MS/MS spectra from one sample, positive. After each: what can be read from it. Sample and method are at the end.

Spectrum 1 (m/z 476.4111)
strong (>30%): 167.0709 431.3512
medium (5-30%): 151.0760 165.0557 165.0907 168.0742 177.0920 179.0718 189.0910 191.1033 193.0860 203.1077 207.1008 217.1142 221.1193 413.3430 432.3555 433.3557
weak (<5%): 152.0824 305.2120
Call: By mass alone: 167.0709 C9H11O3+, 151.0760 C9H11O2+. Formula candidates: C30H54NO3+, score 0.49. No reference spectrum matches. tR 627 s.

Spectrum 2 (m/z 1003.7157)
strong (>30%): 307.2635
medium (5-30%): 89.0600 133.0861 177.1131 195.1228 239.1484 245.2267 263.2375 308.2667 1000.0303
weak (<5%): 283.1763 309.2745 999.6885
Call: By mass alone: 89.0600 C4H9O2+. Formula: undetermined. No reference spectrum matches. tR 646 s.

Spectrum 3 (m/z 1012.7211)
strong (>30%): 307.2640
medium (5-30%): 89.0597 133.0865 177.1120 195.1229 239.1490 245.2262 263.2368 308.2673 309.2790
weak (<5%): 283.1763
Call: By mass alone: 89.0597 C4H9O2+. Formula: undetermined. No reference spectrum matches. tR 635 s.

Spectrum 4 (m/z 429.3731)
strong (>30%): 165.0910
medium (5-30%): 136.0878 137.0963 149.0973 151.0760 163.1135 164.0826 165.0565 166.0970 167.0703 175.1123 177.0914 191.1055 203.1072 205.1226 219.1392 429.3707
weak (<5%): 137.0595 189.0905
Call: Tentative composition C29H49O2+. tR 656 s.
Structure candidates, most likely first: Cc1c(C)c2c(c(C)c1O)C=CC(C)(CCCC(C)CCCC(C)CCCC(C)C)O2 as [M+H]+: 0.30; Tocopherylquinone, CC1=C(C)C(=O)C(CCC(C)(O)CCCC(C)CCCC(C)CCCC(C)C)=C(C)C1=O as [M+H-H2O]+: 0.07; not listed: 0.63
Peak formulas, by exact mass: 137.0595 C8H9O2+; 137.0963 C9H13O+; 151.0760 C9H11O2+; 164.0826 C10H12O2+•; 165.0910 C10H13O2+; 175.1123 C12H15O+; 177.0914 C11H13O2+; 189.0905 C12H13O2+; 203.1072 C13H15O2+; 205.1226 C13H17O2+; 429.3707 C29H49O2+ (precursor)

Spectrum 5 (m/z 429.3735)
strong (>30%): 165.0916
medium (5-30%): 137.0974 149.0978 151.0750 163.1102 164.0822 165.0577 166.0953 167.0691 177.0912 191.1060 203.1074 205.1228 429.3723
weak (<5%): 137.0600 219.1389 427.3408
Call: Composition C29H49O2+; not identified further. A better scan would help confirm this. tR 658 s.
Peak formulas, by exact mass: 137.0600 C8H9O2+; 151.0750 C9H11O2+; 164.0822 C10H12O2+•; 165.0916 C10H13O2+; 177.0912 C11H13O2+; 191.1060 C12H15O2+; 203.1074 C13H15O2+; 205.1228 C13H17O2+; 219.1389 C14H19O2+; 429.3723 C29H49O2+ (precursor)

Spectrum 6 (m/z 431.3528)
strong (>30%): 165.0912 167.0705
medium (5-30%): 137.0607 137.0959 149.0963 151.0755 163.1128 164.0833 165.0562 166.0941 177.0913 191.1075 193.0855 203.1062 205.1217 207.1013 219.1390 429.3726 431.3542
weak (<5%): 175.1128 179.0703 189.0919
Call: Tentative composition C28H47O3+. A better scan would help confirm this. tR 625 s.
Structure candidates for C28H46O3 [M+H]+, most likely first: CC1=C(C)C2=C(CCC(C)(CCCC(C)CCCC(C)CCCC(C)C)O2)C(=O)C1=O: 0.07; CC(=CCC1=C(O)C(C)=C(C)C(=O)C1=O)CCCC(C)CCCC(C)CCCC(C)C: 0.04; Cc1c(O)cc2c(c1C)OC(C)(CCCC(C)CCCC(C)CCCC(C)C)CC2=O: 0.03; not listed: 0.86
Peak formulas, by exact mass: 137.0607 C8H9O2+; 137.0959 C9H13O+; 149.0963 C10H13O+; 151.0755 C9H11O2+; 164.0833 C10H12O2+•; 165.0912 C10H13O2+; 167.0705 C9H11O3+; 177.0913 C11H13O2+; 179.0703 C10H11O3+; 189.0919 C12H13O2+; 191.1075 C12H15O2+; 193.0855 C11H13O3+; 203.1062 C13H15O2+; 205.1217 C13H17O2+; 207.1013 C12H15O3+; 219.1390 C14H19O2+; 431.3542 C28H47O3+ (precursor)

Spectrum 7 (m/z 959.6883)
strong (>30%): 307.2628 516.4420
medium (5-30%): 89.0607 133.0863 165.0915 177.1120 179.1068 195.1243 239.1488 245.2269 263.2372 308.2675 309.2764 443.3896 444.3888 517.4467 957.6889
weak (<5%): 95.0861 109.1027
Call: By mass alone: 165.0915 C10H13O2+. Formula: undetermined. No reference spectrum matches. tR 633 s.

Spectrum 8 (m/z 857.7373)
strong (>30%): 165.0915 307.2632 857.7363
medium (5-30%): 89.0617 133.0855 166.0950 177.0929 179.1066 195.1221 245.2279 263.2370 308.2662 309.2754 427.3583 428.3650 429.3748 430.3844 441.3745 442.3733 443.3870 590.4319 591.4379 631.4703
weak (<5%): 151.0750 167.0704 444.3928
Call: Tentative composition C58H97O4+. This ion alone may not settle the call. tR 642 s.
Peak formulas, by exact mass: 151.0750 C9H11O2+; 165.0915 C10H13O2+; 167.0704 C9H11O3+; 179.1066 C11H15O2+; 427.3583 C29H47O2+; 429.3748 C29H49O2+; 441.3745 C30H49O2+; 443.3870 C30H51O2+; 591.4379 C39H59O4+; 631.4703 C42H63O4+; 857.7363 C58H97O4+ (precursor)

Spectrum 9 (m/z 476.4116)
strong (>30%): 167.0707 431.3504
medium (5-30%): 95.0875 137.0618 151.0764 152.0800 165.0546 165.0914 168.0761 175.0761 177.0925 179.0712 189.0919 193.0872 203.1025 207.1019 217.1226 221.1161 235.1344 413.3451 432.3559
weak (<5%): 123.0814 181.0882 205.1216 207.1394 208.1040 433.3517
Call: Formula candidates: C30H54NO3+, score 0.41. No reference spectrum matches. tR 628 s.

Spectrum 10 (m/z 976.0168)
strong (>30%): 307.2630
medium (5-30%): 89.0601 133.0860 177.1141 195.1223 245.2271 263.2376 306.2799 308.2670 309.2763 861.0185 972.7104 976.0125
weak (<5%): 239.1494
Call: By mass alone: 89.0601 C4H9O2+. Formula: undetermined. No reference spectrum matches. tR 627 s.

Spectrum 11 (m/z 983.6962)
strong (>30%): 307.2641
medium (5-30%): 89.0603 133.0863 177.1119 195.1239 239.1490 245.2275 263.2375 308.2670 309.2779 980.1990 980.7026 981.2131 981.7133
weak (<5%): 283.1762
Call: By mass alone: 89.0603 C4H9O2+. Formula: undetermined. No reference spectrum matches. tR 642 s.

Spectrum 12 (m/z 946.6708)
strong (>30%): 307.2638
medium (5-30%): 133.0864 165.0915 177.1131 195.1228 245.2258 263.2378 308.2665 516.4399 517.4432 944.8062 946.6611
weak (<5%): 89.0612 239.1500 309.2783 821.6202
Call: By mass alone: 165.0915 C10H13O2+. Formula: undetermined. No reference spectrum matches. tR 672 s.

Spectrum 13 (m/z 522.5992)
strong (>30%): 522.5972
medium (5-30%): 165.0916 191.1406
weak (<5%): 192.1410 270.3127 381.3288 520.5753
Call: Tentative composition C36H76N+. A better scan would help confirm this. tR 640 s.

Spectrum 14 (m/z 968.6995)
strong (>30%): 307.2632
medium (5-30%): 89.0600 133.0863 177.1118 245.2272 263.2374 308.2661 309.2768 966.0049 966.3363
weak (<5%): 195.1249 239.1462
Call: By mass alone: 89.0600 C4H9O2+. Formula: undetermined. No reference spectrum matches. tR 649 s.

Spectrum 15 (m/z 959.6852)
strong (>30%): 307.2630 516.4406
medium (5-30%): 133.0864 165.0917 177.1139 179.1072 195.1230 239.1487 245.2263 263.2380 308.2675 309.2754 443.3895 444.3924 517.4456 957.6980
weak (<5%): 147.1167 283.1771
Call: By mass alone: 165.0917 C10H13O2+. Formula: undetermined. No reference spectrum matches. tR 625 s.

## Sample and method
Instrument: maXis
Method: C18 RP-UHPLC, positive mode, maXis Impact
Run type: blank
Title: GFOP - Food - Plate8 normalLQ
Tags: Global FoodOmics, GFOP, food, beverage, liquid, metabolome
